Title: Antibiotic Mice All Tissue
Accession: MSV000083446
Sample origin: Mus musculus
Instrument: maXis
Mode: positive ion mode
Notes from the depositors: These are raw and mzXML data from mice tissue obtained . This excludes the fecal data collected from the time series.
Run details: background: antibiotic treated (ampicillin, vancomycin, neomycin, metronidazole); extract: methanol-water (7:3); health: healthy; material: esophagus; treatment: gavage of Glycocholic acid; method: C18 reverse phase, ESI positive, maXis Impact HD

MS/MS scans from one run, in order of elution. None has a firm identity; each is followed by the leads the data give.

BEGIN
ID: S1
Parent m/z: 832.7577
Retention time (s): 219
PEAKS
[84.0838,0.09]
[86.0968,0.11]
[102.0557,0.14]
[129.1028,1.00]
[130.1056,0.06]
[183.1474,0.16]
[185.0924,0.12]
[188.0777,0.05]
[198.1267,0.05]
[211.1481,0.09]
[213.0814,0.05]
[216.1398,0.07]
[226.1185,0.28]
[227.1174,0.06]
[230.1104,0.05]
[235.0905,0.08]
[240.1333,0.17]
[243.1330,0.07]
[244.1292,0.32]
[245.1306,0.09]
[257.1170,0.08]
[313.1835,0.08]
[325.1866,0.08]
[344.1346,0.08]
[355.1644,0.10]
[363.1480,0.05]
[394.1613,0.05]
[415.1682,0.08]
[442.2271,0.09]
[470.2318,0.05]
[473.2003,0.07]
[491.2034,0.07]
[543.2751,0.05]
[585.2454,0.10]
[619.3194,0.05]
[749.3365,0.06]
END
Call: Low-mass fragments fit 129.1028 C6H13N2O+, 102.0557 C4H8NO2+, 86.0968 C5H12N+. No formula scored well. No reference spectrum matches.

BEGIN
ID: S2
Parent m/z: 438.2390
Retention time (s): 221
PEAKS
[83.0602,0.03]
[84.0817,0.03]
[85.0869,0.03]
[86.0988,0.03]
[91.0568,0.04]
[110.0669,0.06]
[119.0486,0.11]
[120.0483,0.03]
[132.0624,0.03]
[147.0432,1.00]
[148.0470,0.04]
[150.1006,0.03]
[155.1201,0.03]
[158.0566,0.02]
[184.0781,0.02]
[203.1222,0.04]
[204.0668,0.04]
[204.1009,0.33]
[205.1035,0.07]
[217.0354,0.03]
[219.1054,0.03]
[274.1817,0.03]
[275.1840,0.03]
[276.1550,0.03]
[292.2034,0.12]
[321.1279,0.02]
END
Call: [M+H]+ of C25H31N3O4, probably Dicoumaroyl Spermidine, O=C(C=Cc1ccc(O)cc1)NCCCCNCCCNC(=O)C=Cc1ccc(O)cc1. Confidence 0.74.
Candidates for C25H31N3O4 [M+H]+, with the chance of each: Dicoumaroyl Spermidine, O=C(C=Cc1ccc(O)cc1)NCCCCNCCCNC(=O)C=Cc1ccc(O)cc1: 74%; O=C1CC(c2ccc(O)cc2)NCCCN(C(=O)C=Cc2ccc(O)cc2)CCCCN1: 7%; not listed: 19%
Peak formulas, by exact mass: 119.0486 = C8H7O+; 147.0432 = C9H7O2+ coumaroyl acylium; 204.1009 = C12H14NO2+

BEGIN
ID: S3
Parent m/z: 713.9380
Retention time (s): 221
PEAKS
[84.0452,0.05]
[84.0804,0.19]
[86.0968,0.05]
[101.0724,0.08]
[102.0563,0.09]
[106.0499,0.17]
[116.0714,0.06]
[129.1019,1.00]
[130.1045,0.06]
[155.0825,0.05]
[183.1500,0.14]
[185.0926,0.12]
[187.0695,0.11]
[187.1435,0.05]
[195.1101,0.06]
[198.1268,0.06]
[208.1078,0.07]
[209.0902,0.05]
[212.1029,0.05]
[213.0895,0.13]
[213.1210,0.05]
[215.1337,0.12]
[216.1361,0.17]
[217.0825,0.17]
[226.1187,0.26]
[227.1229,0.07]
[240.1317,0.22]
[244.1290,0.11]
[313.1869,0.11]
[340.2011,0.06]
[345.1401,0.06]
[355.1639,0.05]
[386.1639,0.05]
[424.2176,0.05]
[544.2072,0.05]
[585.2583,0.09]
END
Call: Low-mass fragments fit 116.0714 C5H10NO2+, 106.0499 C3H8NO3+, 86.0968 C5H12N+, 84.0804 C5H10N+, 84.0452 C4H6NO+. Often a marker: 84.0804 (lysine or pipecolate immonium); isomers are possible. No formula scored well. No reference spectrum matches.

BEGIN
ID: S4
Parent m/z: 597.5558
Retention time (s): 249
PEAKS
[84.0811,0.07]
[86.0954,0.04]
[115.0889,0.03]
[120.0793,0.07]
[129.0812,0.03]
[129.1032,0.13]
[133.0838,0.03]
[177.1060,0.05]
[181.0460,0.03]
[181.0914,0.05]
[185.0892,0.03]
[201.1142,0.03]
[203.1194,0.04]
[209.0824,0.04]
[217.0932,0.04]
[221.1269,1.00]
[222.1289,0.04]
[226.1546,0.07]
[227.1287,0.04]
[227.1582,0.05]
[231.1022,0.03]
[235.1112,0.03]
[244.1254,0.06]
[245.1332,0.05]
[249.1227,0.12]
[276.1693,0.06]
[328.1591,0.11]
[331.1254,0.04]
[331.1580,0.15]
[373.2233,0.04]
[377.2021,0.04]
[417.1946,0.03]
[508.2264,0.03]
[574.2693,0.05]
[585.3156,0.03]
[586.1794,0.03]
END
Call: Low-mass fragments fit 84.0811 C5H10N+. Candidate ion formulas, none certain: C36H73N2O4+ 0.31. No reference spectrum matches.

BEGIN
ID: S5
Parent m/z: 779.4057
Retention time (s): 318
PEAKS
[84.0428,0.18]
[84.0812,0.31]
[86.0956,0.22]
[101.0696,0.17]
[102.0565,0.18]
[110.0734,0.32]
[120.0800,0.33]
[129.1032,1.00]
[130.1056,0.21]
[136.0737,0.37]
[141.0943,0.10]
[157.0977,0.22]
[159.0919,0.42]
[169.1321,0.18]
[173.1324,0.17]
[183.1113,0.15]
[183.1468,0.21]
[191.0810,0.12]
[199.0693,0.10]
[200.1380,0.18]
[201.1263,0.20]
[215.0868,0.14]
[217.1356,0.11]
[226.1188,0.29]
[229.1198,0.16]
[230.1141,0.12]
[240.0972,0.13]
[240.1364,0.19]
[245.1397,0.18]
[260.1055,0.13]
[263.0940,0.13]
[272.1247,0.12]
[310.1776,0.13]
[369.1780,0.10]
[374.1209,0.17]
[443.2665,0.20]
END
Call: Low-mass fragments fit 173.1324 C13H17+, 129.1032 C6H13N2O+, 101.0696 C4H9N2O+, 86.0956 C5H12N+, 84.0812 C5H10N+. Often a marker: 86.0956 (leucine or isoleucine immonium), 84.0812 (lysine or pipecolate immonium); isomers are possible. No formula scored well. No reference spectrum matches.

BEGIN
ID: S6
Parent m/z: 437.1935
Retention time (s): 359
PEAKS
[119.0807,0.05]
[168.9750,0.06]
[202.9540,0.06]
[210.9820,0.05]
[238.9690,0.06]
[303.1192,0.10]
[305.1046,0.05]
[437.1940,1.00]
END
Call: Best ion formula, uncertain: C24H30NaO6+. This scan alone may not settle the call.

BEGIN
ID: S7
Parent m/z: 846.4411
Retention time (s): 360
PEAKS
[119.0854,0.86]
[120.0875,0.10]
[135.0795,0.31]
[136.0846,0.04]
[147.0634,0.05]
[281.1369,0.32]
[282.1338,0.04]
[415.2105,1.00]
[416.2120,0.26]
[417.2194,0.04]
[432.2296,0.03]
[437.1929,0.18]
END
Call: Best ion formula, uncertain: C48H64NO12+. Another ion of the same compound would help confirm this. Confidence 0.67.
Peak formulas, by exact mass: 119.0854 = C9H11+; 135.0795 = C9H11O+; 281.1369 = C15H21O5+; 282.1338 = C14H20NO5+; 415.2105 = C24H31O6+; 417.2194 = C31H29O+; 437.1929 = C26H29O6+

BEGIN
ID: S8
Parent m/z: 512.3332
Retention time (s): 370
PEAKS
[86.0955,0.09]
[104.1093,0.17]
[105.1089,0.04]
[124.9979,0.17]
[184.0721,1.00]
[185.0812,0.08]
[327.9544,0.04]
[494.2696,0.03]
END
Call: A weak lead: LPC 16:0;O, C24H50NO8P, [M+H]+. This scan alone may not settle the call. Confidence 0.77.
Peak formulas, by exact mass: 86.0955 = C5H12N+; 185.0812 = C9H13O4+

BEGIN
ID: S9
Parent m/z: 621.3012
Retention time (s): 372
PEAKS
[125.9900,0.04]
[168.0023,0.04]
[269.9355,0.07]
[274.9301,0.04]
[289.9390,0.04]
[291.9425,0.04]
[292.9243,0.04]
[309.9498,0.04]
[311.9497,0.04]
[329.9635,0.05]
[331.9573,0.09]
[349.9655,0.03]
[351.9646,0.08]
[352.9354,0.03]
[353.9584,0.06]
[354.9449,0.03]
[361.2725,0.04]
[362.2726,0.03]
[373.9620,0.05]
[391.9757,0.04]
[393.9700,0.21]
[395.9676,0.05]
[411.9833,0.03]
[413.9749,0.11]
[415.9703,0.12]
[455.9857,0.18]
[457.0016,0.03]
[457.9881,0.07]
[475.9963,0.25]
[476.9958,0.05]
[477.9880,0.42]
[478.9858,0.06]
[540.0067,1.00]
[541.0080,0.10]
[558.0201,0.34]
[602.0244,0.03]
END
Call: Ion formula C29H50O12P+; adduct and structure open. This scan alone may not settle the call. Some main peaks are unassigned, so the spectrum may be mixed.

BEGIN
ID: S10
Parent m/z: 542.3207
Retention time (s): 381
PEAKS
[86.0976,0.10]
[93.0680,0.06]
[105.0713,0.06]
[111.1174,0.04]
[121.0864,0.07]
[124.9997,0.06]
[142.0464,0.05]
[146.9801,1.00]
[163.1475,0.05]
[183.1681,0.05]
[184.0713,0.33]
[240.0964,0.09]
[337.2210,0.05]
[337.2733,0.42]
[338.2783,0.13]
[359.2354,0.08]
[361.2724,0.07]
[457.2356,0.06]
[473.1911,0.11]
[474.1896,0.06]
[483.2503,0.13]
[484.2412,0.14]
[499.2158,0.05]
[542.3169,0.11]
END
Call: Best ion formula, uncertain: C26H50NNaO7P+.

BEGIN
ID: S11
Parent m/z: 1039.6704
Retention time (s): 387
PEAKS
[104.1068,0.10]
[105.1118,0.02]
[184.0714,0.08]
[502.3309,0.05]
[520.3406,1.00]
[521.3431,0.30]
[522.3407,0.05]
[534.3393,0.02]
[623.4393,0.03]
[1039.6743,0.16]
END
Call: Best ion formula, uncertain: C52H101N2O14P2+. This scan alone may not settle the call. Some main peaks are unassigned, so the spectrum may be mixed.

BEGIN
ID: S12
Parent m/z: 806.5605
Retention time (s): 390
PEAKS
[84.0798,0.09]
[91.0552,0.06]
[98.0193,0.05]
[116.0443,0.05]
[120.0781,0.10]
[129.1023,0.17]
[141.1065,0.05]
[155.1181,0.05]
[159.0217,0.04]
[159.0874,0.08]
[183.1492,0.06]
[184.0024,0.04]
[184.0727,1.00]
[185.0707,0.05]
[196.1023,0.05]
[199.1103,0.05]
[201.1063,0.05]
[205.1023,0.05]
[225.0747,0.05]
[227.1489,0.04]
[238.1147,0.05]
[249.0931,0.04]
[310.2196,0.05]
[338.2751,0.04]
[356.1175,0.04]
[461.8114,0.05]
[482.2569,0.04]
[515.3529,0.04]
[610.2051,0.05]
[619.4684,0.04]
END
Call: Low-mass fragments fit 91.0552 C7H7+, 84.0798 C5H10N+. No formula scored well. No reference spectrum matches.

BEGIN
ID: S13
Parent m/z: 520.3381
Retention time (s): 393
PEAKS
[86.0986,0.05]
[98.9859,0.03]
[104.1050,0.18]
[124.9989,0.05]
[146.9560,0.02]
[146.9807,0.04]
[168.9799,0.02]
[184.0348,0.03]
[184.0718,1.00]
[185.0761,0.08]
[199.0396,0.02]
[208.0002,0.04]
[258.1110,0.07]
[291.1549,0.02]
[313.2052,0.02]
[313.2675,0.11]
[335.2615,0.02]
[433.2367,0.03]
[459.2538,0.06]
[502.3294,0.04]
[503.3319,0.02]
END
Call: A weak lead: LPC 18:2, C26H50NO7P, [M+H]+. Confidence 0.53.
Peak formulas, by exact mass: 124.9989 = C2H6O4P+; 208.0002 = C5H7NO6P+; 502.3294 = C26H49NO6P+ (loss of H2O)

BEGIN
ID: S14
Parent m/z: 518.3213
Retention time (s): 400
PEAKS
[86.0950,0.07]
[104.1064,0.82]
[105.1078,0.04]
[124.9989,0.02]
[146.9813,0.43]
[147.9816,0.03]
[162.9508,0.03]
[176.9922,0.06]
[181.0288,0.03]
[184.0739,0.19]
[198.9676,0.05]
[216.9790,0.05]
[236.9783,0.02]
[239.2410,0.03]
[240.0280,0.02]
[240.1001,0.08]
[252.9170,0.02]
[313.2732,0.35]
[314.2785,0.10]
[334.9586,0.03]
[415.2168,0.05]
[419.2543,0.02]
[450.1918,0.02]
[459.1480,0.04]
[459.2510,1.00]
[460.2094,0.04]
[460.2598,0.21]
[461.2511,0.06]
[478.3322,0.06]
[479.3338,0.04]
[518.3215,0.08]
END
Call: A weak lead: LPC 16:0, C24H50NO7P, [M+Na]+. Confidence 0.58.
Peak formulas, by exact mass: 86.0950 = C5H12N+; 104.1064 = C5H14NO+; 146.9813 = C2H5NaO4P+; 176.9922 = C3H7NaO5P+; 313.2732 = C19H37O3+; 518.3215 = C24H50NNaO7P+ precursor

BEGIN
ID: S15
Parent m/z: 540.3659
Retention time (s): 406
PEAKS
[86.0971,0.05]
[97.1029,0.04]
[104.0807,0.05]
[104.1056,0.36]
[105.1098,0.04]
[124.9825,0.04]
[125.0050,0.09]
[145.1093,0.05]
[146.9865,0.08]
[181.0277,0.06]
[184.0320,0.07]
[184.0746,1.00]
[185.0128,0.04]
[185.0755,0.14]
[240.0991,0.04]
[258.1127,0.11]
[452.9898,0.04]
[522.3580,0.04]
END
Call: A weak lead: LPC 18:0;O, C26H54NO8P, [M+H]+. This scan alone may not settle the call. Confidence 0.56.
Peak formulas, by exact mass: 86.0971 = C5H12N+; 104.1056 = C5H14NO+; 240.0991 = C8H19NO5P+

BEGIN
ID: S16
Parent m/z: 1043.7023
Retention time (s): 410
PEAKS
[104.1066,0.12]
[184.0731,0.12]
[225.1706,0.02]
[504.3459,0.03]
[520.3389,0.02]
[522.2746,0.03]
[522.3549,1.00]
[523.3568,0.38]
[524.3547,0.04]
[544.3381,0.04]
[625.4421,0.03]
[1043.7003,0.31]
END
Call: Ion formula C52H105N2O14P2+; adduct and structure open. Some main peaks are unassigned, so the spectrum may be mixed.
